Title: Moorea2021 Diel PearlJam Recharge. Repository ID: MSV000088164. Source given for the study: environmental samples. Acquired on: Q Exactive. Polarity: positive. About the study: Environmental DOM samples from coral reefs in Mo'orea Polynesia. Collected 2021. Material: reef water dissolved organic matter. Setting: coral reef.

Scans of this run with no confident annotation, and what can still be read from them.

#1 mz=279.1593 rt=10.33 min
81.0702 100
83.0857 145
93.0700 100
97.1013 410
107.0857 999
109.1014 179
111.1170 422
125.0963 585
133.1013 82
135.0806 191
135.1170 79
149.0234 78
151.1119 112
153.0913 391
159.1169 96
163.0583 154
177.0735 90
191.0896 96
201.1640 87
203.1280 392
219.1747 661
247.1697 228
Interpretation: Peaks explained: 125.0963 C8H13O+, 111.1170 C8H15+, 107.0857 C8H11+. [M+H]+ of C16H22O4; a weak lead is 1-O-methyl 9-O-phenyl nonanedioate, COC(=O)CCCCCCCC(=O)Oc1ccccc1 or something close to it. Confidence 0.51.
Ranked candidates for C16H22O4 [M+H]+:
- 1-O-methyl 9-O-phenyl nonanedioate, COC(=O)CCCCCCCC(=O)Oc1ccccc1, p=30%
- not listed, p=70%

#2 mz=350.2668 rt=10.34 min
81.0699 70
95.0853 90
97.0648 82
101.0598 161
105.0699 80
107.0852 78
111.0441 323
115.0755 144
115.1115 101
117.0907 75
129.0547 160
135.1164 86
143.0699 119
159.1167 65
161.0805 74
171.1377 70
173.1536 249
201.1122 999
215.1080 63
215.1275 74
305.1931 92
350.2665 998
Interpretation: Tentative composition C19H37NNaO3+. This ion alone may not settle the call. Confidence 0.70.

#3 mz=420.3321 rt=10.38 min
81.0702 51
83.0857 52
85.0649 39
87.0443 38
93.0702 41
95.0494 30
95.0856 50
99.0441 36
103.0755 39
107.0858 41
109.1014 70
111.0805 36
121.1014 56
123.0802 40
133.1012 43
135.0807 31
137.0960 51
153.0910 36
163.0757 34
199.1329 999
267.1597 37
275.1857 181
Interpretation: Low-mass fragments fit 121.1014 C9H13+, 109.1014 C8H13+, 83.0857 C6H11+, 81.0702 C6H9+. Candidate ion formulas, none certain: C22H46NO6+ (96% of fragment height). Top candidate: [M+NH4]+ of C22H42O6. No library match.

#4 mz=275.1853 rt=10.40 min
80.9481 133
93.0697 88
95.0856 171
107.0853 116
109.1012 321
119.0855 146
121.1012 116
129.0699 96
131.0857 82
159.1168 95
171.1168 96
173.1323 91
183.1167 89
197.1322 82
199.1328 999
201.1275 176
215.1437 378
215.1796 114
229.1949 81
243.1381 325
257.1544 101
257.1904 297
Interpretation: Likely formula C14H26O5 ([M+H]+, ion C14H27O5+). Confidence 0.82.

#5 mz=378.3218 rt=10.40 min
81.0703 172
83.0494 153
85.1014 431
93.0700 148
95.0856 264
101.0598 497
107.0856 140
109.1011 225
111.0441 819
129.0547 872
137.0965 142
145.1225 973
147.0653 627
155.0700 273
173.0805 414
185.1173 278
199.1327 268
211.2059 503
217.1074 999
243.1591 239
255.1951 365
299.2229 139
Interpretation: Tentative composition C20H44NO5+. This scan alone may not settle the call. Confidence 0.71.

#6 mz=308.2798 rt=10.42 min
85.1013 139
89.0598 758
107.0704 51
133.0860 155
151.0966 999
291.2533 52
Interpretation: Fragment formulas: 291.2533 C16H35O4+, 151.0966 C6H15O4+, 85.1013 C6H13+. [M+NH4]+ of C16H34O4; a weak lead is 2-[2-(2-decoxyethoxy)ethoxy]ethanol, CCCCCCCCCCOCCOCCOCCO or something close to it. Likely class: Organooxygen compounds. Confidence 0.56.
Ranked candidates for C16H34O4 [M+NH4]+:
- 2-[2-(2-decoxyethoxy)ethoxy]ethanol, CCCCCCCCCCOCCOCCOCCO, p=56%
- 2-[2-[2-(8-methylnonoxy)ethoxy]ethoxy]ethanol, CC(C)CCCCCCCOCCOCCOCCO, p=11%
- not listed, p=33%

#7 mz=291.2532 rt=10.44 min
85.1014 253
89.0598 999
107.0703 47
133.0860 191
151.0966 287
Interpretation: [M+H]+ of C16H34O4; a weak lead is 2-[2-(2-decoxyethoxy)ethoxy]ethanol, CCCCCCCCCCOCCOCCOCCO or something close to it. Likely class: Organooxygen compounds. Confidence 0.54.
Ranked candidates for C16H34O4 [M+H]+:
- 2-[2-(2-decoxyethoxy)ethoxy]ethanol, CCCCCCCCCCOCCOCCOCCO, p=54%
- 2-[2-[2-(8-methylnonoxy)ethoxy]ethoxy]ethanol, CC(C)CCCCCCCOCCOCCOCCO, p=7%
- 2-[2-[2-(3-methylnonoxy)ethoxy]ethoxy]ethanol, CCCCCCC(C)CCOCCOCCOCCO, p=3%
- 2-[2-[2-(7-methylnonoxy)ethoxy]ethoxy]ethanol, CCC(C)CCCCCCOCCOCCOCCO, p=3%
- not listed, p=33%

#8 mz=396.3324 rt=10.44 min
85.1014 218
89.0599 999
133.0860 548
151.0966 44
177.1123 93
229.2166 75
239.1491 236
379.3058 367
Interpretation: Mass differences fit NH3 to 379.3058. Fragments: 379.3058 C20H43O6+, 239.1491 C10H23O6+, 177.1123 C8H17O4+, 133.0860 C6H13O3+, 89.0599 C4H9O2+, 85.1014 C6H13+. [M+NH4]+ of C20H42O6; a weak lead is 2-[2-[2-[2-(2-decoxyethoxy)ethoxy]ethoxy]ethoxy]ethanol, CCCCCCCCCCOCCOCCOCCOCCOCCO or something close to it. Likely class: Organooxygen compounds. Confidence 0.51.
Ranked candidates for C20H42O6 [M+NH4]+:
- 2-[2-[2-[2-(2-decoxyethoxy)ethoxy]ethoxy]ethoxy]ethanol, CCCCCCCCCCOCCOCCOCCOCCOCCO, p=51%
- CCCCC(C)CCCCOCCOCCOCCOCCOCCO, p=6%
- CCCCCCC(C)CCOCCOCCOCCOCCOCCO, p=5%
- CC(C)CCCCCCCOCCOCCOCCOCCOCCO, p=4%
- CCCCCC(C)CCCOCCOCCOCCOCCOCCO, p=4%
- not listed, p=30%
